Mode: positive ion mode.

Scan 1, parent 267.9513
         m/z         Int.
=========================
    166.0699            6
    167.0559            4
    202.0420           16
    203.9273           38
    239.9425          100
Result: Reads as inorganic or metal-containing ion. Estimated probability 0.80. Elutes at 1.2 min. CE 35.

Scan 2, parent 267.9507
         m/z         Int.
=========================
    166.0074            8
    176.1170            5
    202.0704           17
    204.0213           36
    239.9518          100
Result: Reads as inorganic or metal-containing ion. A better scan would help confirm this. Estimated probability 0.78. Elutes at 1.2 min. CE 35.

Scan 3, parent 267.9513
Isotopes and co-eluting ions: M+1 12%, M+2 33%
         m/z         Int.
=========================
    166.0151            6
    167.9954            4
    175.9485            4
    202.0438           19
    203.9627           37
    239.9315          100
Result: Reads as inorganic or metal-containing ion. A better scan would help confirm this. Estimated probability 0.78. Elutes at 1.1 min. CE 35.

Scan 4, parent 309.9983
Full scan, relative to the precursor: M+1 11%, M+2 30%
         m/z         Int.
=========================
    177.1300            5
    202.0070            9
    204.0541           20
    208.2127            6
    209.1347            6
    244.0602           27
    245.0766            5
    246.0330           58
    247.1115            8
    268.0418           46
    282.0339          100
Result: Reads as inorganic or metal-containing ion. A better scan would help confirm this. Estimated probability 0.78. Elutes at 1.2 min. CE 35.

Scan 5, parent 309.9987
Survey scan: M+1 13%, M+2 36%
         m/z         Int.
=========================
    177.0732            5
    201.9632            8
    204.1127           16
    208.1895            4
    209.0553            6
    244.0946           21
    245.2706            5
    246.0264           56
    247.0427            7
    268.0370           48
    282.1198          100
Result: Reads as inorganic or metal-containing ion. A better scan would help confirm this. Estimated probability 0.78. Elutes at 1.1 min. CE 35.

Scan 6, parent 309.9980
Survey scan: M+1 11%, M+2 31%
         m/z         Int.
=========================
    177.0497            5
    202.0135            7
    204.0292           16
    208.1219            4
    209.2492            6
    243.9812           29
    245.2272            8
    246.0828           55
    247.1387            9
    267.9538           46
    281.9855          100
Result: Reads as inorganic or metal-containing ion. A better scan would help confirm this. Estimated probability 0.78. Elutes at 1.2 min. CE 35.

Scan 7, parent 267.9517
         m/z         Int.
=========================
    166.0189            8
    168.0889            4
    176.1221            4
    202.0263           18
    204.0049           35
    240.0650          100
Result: Reads as inorganic or metal-containing ion. A better scan would help confirm this. Estimated probability 0.78. Elutes at 1.1 min. CE 35.

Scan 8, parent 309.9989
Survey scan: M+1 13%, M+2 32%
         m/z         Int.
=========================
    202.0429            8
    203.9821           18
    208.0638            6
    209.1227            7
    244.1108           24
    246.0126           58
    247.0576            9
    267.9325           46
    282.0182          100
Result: Reads as inorganic or metal-containing ion. A better scan would help confirm this. Estimated probability 0.78. Elutes at 1.1 min. CE 35.

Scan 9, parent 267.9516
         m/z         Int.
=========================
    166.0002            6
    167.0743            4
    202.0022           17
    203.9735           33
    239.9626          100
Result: Reads as inorganic or metal-containing ion. A better scan would help confirm this. Estimated probability 0.78. Elutes at 1.1 min. CE 35.

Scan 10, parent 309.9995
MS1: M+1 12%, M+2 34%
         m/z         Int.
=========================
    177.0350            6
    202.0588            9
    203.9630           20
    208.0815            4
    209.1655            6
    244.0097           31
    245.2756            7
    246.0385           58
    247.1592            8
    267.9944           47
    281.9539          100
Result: Reads as inorganic or metal-containing ion. A better scan would help confirm this. Estimated probability 0.78. Elutes at 1.0 min. CE 35.

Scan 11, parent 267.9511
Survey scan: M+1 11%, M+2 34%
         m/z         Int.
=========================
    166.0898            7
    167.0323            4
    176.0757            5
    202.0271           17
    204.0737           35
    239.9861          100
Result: Reads as inorganic or metal-containing ion. A better scan would help confirm this. Estimated probability 0.78. Elutes at 1.3 min. CE 35.

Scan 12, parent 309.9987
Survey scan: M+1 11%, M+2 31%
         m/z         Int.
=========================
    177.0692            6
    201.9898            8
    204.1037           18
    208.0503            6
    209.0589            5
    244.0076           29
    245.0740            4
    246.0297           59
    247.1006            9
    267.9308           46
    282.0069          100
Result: Reads as inorganic or metal-containing ion. A better scan would help confirm this. Estimated probability 0.78. Elutes at 1.2 min. CE 35.

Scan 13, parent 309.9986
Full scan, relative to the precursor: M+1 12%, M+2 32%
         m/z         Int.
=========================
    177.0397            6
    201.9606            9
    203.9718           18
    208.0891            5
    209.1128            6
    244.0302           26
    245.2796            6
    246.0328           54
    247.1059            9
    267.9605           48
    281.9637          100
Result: Reads as inorganic or metal-containing ion. A better scan would help confirm this. Estimated probability 0.78. Elutes at 1.1 min. CE 35.

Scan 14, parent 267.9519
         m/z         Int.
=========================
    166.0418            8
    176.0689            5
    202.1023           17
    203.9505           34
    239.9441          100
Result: Reads as inorganic or metal-containing ion. A better scan would help confirm this. Estimated probability 0.77. Elutes at 1.0 min. CE 35.

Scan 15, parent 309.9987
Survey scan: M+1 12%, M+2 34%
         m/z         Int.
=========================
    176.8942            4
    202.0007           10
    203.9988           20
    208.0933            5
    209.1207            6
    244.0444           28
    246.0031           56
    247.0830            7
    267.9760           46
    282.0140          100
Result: Reads as inorganic or metal-containing ion. A better scan would help confirm this. Estimated probability 0.78. Elutes at 1.1 min. CE 35.

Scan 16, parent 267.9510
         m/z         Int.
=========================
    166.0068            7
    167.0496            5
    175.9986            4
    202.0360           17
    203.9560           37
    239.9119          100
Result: Reads as inorganic or metal-containing ion. A better scan would help confirm this. Estimated probability 0.78. Elutes at 1.2 min. CE 35.

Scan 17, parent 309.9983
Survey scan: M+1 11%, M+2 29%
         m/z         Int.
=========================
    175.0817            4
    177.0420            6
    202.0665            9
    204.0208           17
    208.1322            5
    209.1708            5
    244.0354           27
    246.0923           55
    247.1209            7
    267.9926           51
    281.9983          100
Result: Reads as inorganic or metal-containing ion. A better scan would help confirm this. Estimated probability 0.78. Elutes at 1.2 min. CE 35.

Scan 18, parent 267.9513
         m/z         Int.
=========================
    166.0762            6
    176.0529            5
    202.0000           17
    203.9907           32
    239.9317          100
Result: Reads as inorganic or metal-containing ion. A better scan would help confirm this. Estimated probability 0.78. Elutes at 1.2 min. CE 35.

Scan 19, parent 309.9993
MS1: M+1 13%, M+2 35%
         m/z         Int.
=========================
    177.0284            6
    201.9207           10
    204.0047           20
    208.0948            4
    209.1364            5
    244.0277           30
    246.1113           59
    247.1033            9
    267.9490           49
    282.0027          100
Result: Reads as inorganic or metal-containing ion. A better scan would help confirm this. Estimated probability 0.78. Elutes at 1.0 min. CE 35.

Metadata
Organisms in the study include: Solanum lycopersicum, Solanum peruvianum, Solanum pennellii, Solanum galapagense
MS platform: LTQ-FT (Thermo Fisher Scientific)
Sample metadata: cultivar: LA1589; tissue: fruit; organism: Solanum pimpinellifolium
Title: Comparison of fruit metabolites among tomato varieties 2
